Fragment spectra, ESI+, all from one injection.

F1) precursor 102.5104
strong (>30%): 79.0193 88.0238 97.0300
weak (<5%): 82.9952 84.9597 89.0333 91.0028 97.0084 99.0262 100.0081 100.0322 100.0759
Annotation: No formula scored well. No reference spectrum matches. Elutes at 3.6 min.

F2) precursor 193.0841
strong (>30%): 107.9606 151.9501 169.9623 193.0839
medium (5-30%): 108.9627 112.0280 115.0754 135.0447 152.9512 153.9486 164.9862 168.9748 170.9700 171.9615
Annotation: Likely inorganic or metal-containing ion. This scan alone may not settle the call. Elutes at 3.6 min.

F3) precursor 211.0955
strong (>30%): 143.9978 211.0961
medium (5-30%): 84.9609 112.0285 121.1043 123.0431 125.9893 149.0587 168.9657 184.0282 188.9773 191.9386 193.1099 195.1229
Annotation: Tentative composition C9H16NaO4+. This scan alone may not settle the call. Some main peaks are unassigned, so the spectrum may be mixed. Elutes at 3.7 min.

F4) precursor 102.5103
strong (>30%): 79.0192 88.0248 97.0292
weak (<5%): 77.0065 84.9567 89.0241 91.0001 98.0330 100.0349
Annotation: No formula scored well. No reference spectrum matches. Elutes at 3.7 min.

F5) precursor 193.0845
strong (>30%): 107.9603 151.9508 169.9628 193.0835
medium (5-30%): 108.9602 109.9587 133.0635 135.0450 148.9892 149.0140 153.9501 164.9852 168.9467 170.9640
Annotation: Likely inorganic or metal-containing ion. Elutes at 3.7 min.

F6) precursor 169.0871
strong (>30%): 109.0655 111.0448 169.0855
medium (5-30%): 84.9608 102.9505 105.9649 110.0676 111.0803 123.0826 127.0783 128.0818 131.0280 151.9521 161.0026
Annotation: Precursor loses C2H2O to 127.0783, CH2O2 to 123.0826, C2H4O2 to 109.0655. No formula scored well. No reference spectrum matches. Elutes at 3.7 min.

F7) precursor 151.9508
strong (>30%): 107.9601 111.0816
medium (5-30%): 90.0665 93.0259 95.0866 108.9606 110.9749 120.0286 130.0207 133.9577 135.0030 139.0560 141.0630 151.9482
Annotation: No formula scored well. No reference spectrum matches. Elutes at 3.7 min.

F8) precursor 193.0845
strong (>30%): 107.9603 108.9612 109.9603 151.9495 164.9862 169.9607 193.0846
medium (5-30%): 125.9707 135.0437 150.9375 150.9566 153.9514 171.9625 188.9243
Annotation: Likely inorganic or metal-containing ion. Elutes at 3.7 min.

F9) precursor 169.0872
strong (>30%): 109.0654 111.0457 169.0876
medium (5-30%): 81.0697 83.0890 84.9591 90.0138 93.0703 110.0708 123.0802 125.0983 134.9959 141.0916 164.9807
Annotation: Precursor loses CO2 to 125.0983. No formula scored well. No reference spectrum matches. Elutes at 3.7 min.

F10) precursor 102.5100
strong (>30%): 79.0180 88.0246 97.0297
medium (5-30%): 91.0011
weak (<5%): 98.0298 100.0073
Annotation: No formula scored well. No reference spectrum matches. Elutes at 3.7 min.

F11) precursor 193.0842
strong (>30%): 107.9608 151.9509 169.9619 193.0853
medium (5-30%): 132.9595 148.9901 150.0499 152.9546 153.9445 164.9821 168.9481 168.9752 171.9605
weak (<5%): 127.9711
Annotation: Likely inorganic or metal-containing ion. Elutes at 3.7 min.

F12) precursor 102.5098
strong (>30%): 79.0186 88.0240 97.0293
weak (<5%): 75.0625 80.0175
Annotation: No formula scored well. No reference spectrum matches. Elutes at 3.7 min.

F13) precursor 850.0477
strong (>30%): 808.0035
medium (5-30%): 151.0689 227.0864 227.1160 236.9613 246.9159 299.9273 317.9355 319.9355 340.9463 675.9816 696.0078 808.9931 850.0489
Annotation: Precursor loses C3H6 to 808.0035. No formula scored well. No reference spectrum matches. Elutes at 3.8 min.

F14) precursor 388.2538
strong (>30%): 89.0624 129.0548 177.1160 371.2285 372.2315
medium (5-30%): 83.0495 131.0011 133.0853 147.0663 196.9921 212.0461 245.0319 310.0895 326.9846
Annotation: Tentative composition C16H38NO9+. Elutes at 3.8 min.
Peaks:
  371.2285 C16H35O9+
  177.1160 C11H15NO+•
  147.0663 C6H11O4+
  129.0548 C6H9O3+
  83.0495 C5H7O+

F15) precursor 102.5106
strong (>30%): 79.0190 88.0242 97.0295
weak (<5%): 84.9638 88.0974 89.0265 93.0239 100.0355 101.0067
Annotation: No formula scored well. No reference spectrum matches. Elutes at 3.8 min.

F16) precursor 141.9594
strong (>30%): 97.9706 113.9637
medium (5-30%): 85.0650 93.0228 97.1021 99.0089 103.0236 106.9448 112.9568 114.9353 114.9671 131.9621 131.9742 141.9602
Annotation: Likely inorganic or metal-containing ion. Elutes at 3.8 min.

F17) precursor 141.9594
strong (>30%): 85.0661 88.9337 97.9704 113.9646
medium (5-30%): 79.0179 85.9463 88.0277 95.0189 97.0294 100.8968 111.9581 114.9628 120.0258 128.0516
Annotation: Likely inorganic or metal-containing ion. This scan alone may not settle the call. Elutes at 3.8 min.

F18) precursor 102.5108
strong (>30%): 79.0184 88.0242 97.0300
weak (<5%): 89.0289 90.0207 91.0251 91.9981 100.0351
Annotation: No formula scored well. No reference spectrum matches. Elutes at 3.8 min.

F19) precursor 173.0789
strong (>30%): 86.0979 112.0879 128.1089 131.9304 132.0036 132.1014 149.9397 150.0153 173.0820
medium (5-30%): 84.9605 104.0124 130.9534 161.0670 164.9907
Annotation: No formula scored well. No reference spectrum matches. Elutes at 3.8 min.

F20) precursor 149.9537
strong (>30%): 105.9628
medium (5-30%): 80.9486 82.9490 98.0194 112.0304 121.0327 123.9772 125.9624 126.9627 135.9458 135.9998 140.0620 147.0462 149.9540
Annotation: Likely inorganic or metal-containing ion. Elutes at 3.8 min.

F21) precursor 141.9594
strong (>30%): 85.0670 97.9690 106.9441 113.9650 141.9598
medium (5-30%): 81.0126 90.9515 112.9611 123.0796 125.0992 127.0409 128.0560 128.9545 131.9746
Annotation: Likely inorganic or metal-containing ion. Elutes at 3.8 min.

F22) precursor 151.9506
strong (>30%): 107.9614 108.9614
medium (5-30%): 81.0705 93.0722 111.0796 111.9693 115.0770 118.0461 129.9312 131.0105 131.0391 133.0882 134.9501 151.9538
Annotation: Likely inorganic or metal-containing ion. Elutes at 3.8 min.

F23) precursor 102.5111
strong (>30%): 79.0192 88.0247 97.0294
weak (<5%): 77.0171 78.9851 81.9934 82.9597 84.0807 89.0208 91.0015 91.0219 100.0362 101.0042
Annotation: No formula scored well. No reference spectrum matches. Elutes at 3.8 min.

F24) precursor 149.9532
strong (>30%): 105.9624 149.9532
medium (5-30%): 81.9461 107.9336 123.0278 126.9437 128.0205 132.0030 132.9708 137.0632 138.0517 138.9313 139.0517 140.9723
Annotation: Likely inorganic or metal-containing ion. Elutes at 3.8 min.

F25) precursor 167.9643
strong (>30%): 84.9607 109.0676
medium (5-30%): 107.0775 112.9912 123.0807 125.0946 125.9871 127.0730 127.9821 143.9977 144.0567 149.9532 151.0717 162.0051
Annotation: Likely inorganic or metal-containing ion. This scan alone may not settle the call. Elutes at 3.8 min.

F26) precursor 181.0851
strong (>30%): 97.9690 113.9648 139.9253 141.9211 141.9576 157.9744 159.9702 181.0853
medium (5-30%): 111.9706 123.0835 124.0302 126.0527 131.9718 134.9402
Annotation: No formula scored well. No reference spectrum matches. Elutes at 3.8 min.

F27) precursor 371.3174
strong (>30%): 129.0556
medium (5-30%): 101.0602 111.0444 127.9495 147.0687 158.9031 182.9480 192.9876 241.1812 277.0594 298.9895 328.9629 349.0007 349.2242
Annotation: Tentative composition C22H43O4+. Elutes at 3.9 min.
Peaks:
  241.1812 C14H25O3+
  129.0556 C6H9O3+
  111.0444 C6H7O2+
  101.0602 C5H9O2+

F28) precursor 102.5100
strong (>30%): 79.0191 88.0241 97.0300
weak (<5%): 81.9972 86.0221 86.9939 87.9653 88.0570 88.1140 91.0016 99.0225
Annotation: No formula scored well. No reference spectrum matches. Elutes at 3.9 min.

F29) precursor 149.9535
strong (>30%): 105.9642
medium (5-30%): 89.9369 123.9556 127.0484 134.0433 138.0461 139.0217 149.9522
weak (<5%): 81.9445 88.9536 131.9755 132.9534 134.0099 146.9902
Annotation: Likely inorganic or metal-containing ion. This scan alone may not settle the call. Elutes at 3.9 min.

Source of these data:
Sample origin: Mus musculus
MS platform: maXis 4G
Material: peripheral blood plasma
Setting: specific-pathogen-free
Extract: methanol
Dose: 10x dilution
Title: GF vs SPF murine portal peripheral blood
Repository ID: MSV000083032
